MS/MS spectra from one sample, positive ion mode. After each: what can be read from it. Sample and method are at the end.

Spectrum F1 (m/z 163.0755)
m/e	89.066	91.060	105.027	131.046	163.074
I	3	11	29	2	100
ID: Ion formula probably C10H11O2+. This scan alone may not settle the call. It comes off at 4.7 min.

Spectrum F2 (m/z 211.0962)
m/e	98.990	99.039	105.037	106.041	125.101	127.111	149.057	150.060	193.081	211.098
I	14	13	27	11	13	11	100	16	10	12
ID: Composition C11H15O4+; not identified further. This scan alone may not settle the call. Some main peaks are unassigned, so the spectrum may be mixed. It comes off at 4.9 min.

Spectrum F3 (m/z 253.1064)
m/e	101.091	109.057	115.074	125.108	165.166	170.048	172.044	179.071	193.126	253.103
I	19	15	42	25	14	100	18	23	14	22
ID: Composition C13H17O5+; not identified further. This scan alone may not settle the call. Some main peaks are unassigned, so the spectrum may be mixed. It comes off at 4.3 min.

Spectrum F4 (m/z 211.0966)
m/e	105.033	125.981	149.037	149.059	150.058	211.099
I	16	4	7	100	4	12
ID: Likely 2-(2-Hydroxyethoxy)ethyl benzoate, O=C(OCCOCCO)c1ccccc1 (C11H14O4, [M+H]+). Estimated probability 0.74. It comes off at 4.7 min.
Candidates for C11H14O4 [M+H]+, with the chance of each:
  0.74 2-(2-Hydroxyethoxy)ethyl benzoate, O=C(OCCOCCO)c1ccccc1
  0.26 other
Peak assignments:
  m/z 105.033 C7H5O+ benzoyl
  m/z 149.059 C9H9O2+ (*CCOC(=O)c1ccccc1)
  m/z 211.099 C11H15O4+ (precursor)

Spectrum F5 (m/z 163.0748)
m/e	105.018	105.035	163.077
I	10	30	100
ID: Composition C10H11O2+; not identified further. This scan alone may not settle the call. Estimated probability 0.97. It comes off at 4.8 min.
Candidates, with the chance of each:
  0.21 Benzoylacetone, CC(=O)CC(=O)c1ccccc1 as [M+H]+
  0.09 Allyl benzoate, C=CCOC(=O)c1ccccc1 as [M+H]+
  0.08 3-hydroxypropyl benzoate, O=C(OCCCO)c1ccccc1 as [M+H-H2O]+
  0.62 other
Peak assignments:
  m/z 105.035 C7H5O+ (loss of C3H6O)
  m/z 163.077 C10H11O2+ (precursor)

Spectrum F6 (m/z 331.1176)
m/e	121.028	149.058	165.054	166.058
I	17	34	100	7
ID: Ion C18H19O6+, likely [M+H]+ of C18H18O6; structure open. This scan alone may not settle the call. Estimated probability 0.71. It comes off at 4.6 min.
Peak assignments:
  m/z 121.028 C7H5O2+
  m/z 149.058 C9H9O2+
  m/z 165.054 C9H9O3+

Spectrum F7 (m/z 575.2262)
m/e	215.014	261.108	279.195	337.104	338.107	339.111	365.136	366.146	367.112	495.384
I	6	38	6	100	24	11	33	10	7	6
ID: Ion C31H36NaO9+, likely [M+Na]+ of C31H36O9; structure open. This scan alone may not settle the call. Estimated probability 0.71. It comes off at 4.7 min.
Peak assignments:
  m/z 261.108 C13H18NaO4+
  m/z 367.112 C19H20NaO6+

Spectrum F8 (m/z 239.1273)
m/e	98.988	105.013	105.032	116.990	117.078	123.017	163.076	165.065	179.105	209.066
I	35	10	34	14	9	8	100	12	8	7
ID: Ion C13H19O4+, likely [M+H]+ of C13H18O4; structure open. This scan alone may not settle the call. Estimated probability 0.93. It comes off at 4.8 min.
Candidates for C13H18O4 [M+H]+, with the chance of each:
  0.30 1-(2-hydroxypropoxy)propan-2-yl benzoate, CC(O)COCC(C)OC(=O)c1ccccc1
  0.11 3-(3-hydroxypropoxy)propyl benzoate, O=C(OCCCOCCCO)c1ccccc1
  0.05 2-(2-hydroxypropoxy)propyl benzoate, CC(O)COC(C)COC(=O)c1ccccc1
  0.05 1-(1-hydroxypropan-2-yloxy)propan-2-yl benzoate, CC(CO)OCC(C)OC(=O)c1ccccc1
  0.03 2-(1-hydroxypropan-2-yloxy)propyl benzoate, CC(CO)OC(C)COC(=O)c1ccccc1
  0.46 other
Peak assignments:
  m/z 105.032 C7H5O+
  m/z 163.076 C10H11O2+ (loss of C3H8O2)

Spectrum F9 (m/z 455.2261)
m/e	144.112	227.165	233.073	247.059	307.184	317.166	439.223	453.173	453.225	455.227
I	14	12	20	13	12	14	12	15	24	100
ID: Ion formula probably C21H36NaO9+. Another ion of the same compound would help confirm this. It comes off at 4.4 min.

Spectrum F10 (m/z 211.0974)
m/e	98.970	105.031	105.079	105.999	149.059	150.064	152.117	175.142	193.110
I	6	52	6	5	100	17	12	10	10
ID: Likely 2-(2-Hydroxyethoxy)ethyl benzoate, O=C(OCCOCCO)c1ccccc1 (C11H14O4, [M+H]+). Likely class: Benzene and substituted derivatives. This scan alone may not settle the call. Estimated probability 0.75. It comes off at 4.5 min.
Candidates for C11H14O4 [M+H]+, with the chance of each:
  0.75 2-(2-Hydroxyethoxy)ethyl benzoate, O=C(OCCOCCO)c1ccccc1
  0.25 other
Peak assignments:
  m/z 149.059 C9H9O2+ (*CCOC(=O)c1ccccc1)

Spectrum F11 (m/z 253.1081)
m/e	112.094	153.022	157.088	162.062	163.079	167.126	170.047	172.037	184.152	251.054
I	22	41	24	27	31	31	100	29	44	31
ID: Ion formula probably C13H17O5+. This scan alone may not settle the call. Some main peaks are unassigned, so the spectrum may be mixed. It comes off at 4.3 min.

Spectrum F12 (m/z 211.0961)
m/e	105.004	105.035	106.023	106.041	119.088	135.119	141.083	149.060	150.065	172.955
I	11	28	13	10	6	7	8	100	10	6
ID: Tentatively 2-(2-Hydroxyethoxy)ethyl benzoate, O=C(OCCOCCO)c1ccccc1 (C11H14O4, [M+H]+). Estimated probability 0.66. It comes off at 4.4 min.
Candidates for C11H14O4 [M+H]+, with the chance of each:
  0.66 2-(2-Hydroxyethoxy)ethyl benzoate, O=C(OCCOCCO)c1ccccc1
  0.34 other
Peak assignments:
  m/z 105.035 C7H5O+
  m/z 149.060 C9H9O2+ (loss of C2H6O2)

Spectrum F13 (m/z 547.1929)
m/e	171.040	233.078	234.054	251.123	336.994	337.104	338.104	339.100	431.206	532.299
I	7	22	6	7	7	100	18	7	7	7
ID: Formula candidates: C29H32NaO9+, score 0.11. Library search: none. It comes off at 4.6 min.

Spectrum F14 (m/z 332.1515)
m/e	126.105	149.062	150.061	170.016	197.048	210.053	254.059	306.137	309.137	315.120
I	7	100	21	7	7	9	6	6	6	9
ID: Ion formula probably C18H22NO5+. This scan alone may not settle the call. Some main peaks are unassigned, so the spectrum may be mixed. It comes off at 4.5 min.

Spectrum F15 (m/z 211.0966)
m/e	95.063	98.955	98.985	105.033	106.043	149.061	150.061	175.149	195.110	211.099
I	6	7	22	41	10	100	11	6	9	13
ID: Likely 2-(2-Hydroxyethoxy)ethyl benzoate, O=C(OCCOCCO)c1ccccc1 (C11H14O4, [M+H]+). This scan alone may not settle the call. Estimated probability 0.76. It comes off at 4.3 min.
Candidates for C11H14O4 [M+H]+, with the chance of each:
  0.76 2-(2-Hydroxyethoxy)ethyl benzoate, O=C(OCCOCCO)c1ccccc1
  0.24 other
Peak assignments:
  m/z 105.033 C7H5O+ benzoyl
  m/z 149.061 C9H9O2+ (*CCOC(=O)c1ccccc1)
  m/z 211.099 C11H15O4+ (precursor)

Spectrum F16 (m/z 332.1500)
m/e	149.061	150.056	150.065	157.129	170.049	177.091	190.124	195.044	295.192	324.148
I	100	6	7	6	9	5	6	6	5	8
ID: Ion C18H22NO5+, likely [M+NH4]+ of C18H18O5; structure open. This scan alone may not settle the call. Estimated probability 0.71. It comes off at 4.4 min.
Candidates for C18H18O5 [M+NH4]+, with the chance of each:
  0.32 Diethylene glycol dibenzoate, O=C(OCCOCCOC(=O)c1ccccc1)c1ccccc1
  0.68 other
Peak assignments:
  m/z 149.061 C9H9O2+
  m/z 150.056 C8H8NO2+
  m/z 177.091 C11H13O2+
  m/z 190.124 C12H16NO+

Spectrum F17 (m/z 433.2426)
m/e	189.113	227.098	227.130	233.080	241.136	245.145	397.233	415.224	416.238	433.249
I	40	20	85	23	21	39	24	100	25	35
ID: Ion formula probably C21H37O9+. This scan alone may not settle the call. Some main peaks are unassigned, so the spectrum may be mixed. It comes off at 4.4 min.

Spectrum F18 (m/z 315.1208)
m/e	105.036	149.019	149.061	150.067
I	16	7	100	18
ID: Likely Diethylene glycol dibenzoate, O=C(OCCOCCOC(=O)c1ccccc1)c1ccccc1 (C18H18O5, [M+H]+). This scan alone may not settle the call. Estimated probability 0.87. It comes off at 4.8 min.
Candidates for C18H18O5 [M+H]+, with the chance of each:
  0.87 Diethylene glycol dibenzoate, O=C(OCCOCCOC(=O)c1ccccc1)c1ccccc1
  0.13 other
Peak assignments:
  m/z 149.061 C9H9O2+ (*CCOC(=O)c1ccccc1)

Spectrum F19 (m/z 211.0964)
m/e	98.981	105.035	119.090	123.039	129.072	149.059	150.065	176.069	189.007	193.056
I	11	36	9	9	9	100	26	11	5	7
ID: Likely 2-(2-Hydroxyethoxy)ethyl benzoate, O=C(OCCOCCO)c1ccccc1 (C11H14O4, [M+H]+). This scan alone may not settle the call. Estimated probability 0.74. It comes off at 4.7 min.
Candidates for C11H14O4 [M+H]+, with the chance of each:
  0.74 2-(2-Hydroxyethoxy)ethyl benzoate, O=C(OCCOCCO)c1ccccc1
  0.26 other
Peak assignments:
  m/z 105.035 C7H5O+ benzoyl
  m/z 149.059 C9H9O2+ (*CCOC(=O)c1ccccc1)

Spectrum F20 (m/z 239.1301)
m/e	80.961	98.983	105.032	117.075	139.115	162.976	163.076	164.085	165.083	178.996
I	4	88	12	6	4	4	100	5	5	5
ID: Ion C13H19O4+, likely [M+H]+ of C13H18O4; structure open. This scan alone may not settle the call. Estimated probability 0.73. It comes off at 4.6 min.
Candidates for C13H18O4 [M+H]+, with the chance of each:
  0.10 1-(2-hydroxypropoxy)propan-2-yl benzoate, CC(O)COCC(C)OC(=O)c1ccccc1
  0.05 1-(1-hydroxypropan-2-yloxy)propan-2-yl benzoate, CC(CO)OCC(C)OC(=O)c1ccccc1
  0.85 other
Peak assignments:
  m/z 105.032 C7H5O+
  m/z 163.076 C10H11O2+ (loss of C3H8O2)

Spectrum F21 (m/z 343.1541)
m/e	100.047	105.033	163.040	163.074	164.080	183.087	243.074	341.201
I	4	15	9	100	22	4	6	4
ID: Tentatively Di(propylene glycol) dibenzoate, CC(COCC(C)OC(=O)c1ccccc1)OC(=O)c1ccccc1 (C20H22O5, [M+H]+). This scan alone may not settle the call. Estimated probability 0.55. It comes off at 4.8 min.
Candidates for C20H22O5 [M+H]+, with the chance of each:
  0.55 Di(propylene glycol) dibenzoate, CC(COCC(C)OC(=O)c1ccccc1)OC(=O)c1ccccc1
  0.07 2-(2-benzoyloxypropoxy)propyl benzoate, CC(COC(=O)c1ccccc1)OCC(C)OC(=O)c1ccccc1
  0.06 3-(3-benzoyloxypropoxy)propyl benzoate, O=C(OCCCOCCCOC(=O)c1ccccc1)c1ccccc1
  0.32 other
Peak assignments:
  m/z 105.033 C7H5O+
  m/z 163.040 C9H7O3+
  m/z 163.074 C10H11O2+

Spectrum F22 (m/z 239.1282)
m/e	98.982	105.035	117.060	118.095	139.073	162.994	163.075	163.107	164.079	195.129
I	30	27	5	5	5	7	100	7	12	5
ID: Ion C13H19O4+, likely [M+H]+ of C13H18O4; structure open. This scan alone may not settle the call. Estimated probability 0.92. It comes off at 4.8 min.
Candidates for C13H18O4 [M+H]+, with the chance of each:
  0.17 1-(2-hydroxypropoxy)propan-2-yl benzoate, CC(O)COCC(C)OC(=O)c1ccccc1
  0.08 1-(1-hydroxypropan-2-yloxy)propan-2-yl benzoate, CC(CO)OCC(C)OC(=O)c1ccccc1
  0.08 2-(2-hydroxypropoxy)propyl benzoate, CC(O)COC(C)COC(=O)c1ccccc1
  0.05 3-(3-hydroxypropoxy)propyl benzoate, O=C(OCCCOCCCO)c1ccccc1
  0.04 2-(1-hydroxypropan-2-yloxy)propyl benzoate, CC(CO)OC(C)COC(=O)c1ccccc1
  0.58 other
Peak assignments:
  m/z 105.035 C7H5O+
  m/z 163.075 C10H11O2+ (loss of C3H8O2)

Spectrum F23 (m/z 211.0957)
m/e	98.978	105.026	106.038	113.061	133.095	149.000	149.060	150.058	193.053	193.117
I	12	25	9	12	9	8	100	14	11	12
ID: Likely 2-(2-Hydroxyethoxy)ethyl benzoate, O=C(OCCOCCO)c1ccccc1 (C11H14O4, [M+H]+). Likely class: Benzene and substituted derivatives. This scan alone may not settle the call. Estimated probability 0.71. It comes off at 4.7 min.
Candidates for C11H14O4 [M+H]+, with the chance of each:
  0.71 2-(2-Hydroxyethoxy)ethyl benzoate, O=C(OCCOCCO)c1ccccc1
  0.29 other
Peak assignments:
  m/z 113.061 C6H9O2+ (loss of C5H6O2)
  m/z 149.060 C9H9O2+ (*CCOC(=O)c1ccccc1)

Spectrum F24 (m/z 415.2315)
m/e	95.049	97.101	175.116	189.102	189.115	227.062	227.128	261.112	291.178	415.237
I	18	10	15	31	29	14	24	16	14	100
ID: Ion formula probably C21H35O8+. May be an in-source fragment. It comes off at 4.4 min.

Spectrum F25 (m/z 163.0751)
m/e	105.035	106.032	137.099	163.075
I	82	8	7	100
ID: Composition C10H11O2+; not identified further. This scan alone may not settle the call. It comes off at 4.7 min.

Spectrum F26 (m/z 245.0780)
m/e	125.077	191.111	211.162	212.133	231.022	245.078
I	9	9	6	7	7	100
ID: Ion formula probably C12H14NaO4+. Another ion of the same compound would help confirm this. It comes off at 4.7 min.

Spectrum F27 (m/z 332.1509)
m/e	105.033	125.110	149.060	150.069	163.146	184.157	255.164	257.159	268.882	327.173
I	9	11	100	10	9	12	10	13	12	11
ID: Ion formula probably C18H22NO5+. This scan alone may not settle the call. Estimated probability 0.89. It comes off at 4.3 min.
Peak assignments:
  m/z 105.033 C7H5O+
  m/z 149.060 C9H9O2+

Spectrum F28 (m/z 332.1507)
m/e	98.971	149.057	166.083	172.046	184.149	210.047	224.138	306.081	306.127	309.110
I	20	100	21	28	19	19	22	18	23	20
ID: Ion formula probably C18H22NO5+. This scan alone may not settle the call. Some main peaks are unassigned, so the spectrum may be mixed. It comes off at 4.4 min.

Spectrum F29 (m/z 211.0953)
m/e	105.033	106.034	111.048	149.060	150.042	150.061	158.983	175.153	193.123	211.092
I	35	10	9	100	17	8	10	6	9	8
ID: Likely 2-(2-Hydroxyethoxy)ethyl benzoate, O=C(OCCOCCO)c1ccccc1 (C11H14O4, [M+H]+). This scan alone may not settle the call. Estimated probability 0.75. It comes off at 4.3 min.
Candidates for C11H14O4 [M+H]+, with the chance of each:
  0.75 2-(2-Hydroxyethoxy)ethyl benzoate, O=C(OCCOCCO)c1ccccc1
  0.25 other
Peak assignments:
  m/z 105.033 C7H5O+ benzoyl
  m/z 149.060 C9H9O2+ (*CCOC(=O)c1ccccc1)

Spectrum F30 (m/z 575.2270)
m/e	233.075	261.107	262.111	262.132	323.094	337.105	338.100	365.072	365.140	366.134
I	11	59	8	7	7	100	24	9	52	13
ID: Ion C31H36NaO9+, likely [M+Na]+ of C31H36O9; structure open. This scan alone may not settle the call. Estimated probability 0.70. It comes off at 4.6 min.
Peak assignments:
  m/z 323.094 C19H15O5+

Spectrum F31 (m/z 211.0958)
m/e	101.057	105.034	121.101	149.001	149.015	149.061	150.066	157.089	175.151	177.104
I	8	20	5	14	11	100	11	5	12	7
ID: Likely 2-(2-Hydroxyethoxy)ethyl benzoate, O=C(OCCOCCO)c1ccccc1 (C11H14O4, [M+H]+). This scan alone may not settle the call. Estimated probability 0.76. It comes off at 4.3 min.
Candidates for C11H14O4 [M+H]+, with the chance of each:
  0.76 2-(2-Hydroxyethoxy)ethyl benzoate, O=C(OCCOCCO)c1ccccc1
  0.24 other
Peak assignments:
  m/z 105.034 C7H5O+ benzoyl
  m/z 121.101 C9H13+ (loss of C2H2O4)
  m/z 149.061 C9H9O2+ (*CCOC(=O)c1ccccc1)

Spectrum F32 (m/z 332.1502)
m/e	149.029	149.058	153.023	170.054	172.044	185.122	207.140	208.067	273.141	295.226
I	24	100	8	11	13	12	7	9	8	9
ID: Ion formula probably C18H22NO5+. This scan alone may not settle the call. Estimated probability 0.90. It comes off at 4.5 min.
Peak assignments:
  m/z 149.058 C9H9O2+
  m/z 207.140 C13H19O2+

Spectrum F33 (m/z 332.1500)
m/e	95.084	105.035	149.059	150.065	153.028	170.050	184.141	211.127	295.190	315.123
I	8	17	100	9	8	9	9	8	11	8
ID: Ion formula probably C18H22NO5+. Estimated probability 0.61. It comes off at 4.4 min.
Peak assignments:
  m/z 105.035 C7H5O+
  m/z 149.059 C9H9O2+
  m/z 315.123 C18H19O5+ (loss of NH3)

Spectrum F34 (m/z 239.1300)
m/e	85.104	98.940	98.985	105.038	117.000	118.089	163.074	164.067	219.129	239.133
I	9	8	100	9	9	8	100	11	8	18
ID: Ion formula probably C13H19O4+. This scan alone may not settle the call. It comes off at 4.6 min.

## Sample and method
Organism or sample type: Homo sapiens
Instrument: maXis
Preparation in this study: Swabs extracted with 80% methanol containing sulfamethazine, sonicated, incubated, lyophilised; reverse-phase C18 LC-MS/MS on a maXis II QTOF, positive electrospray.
Material: skin swab
Treatment: decomposition of donor body outdoors
Extract: 80% methanol
Clinical group: deceased
Method: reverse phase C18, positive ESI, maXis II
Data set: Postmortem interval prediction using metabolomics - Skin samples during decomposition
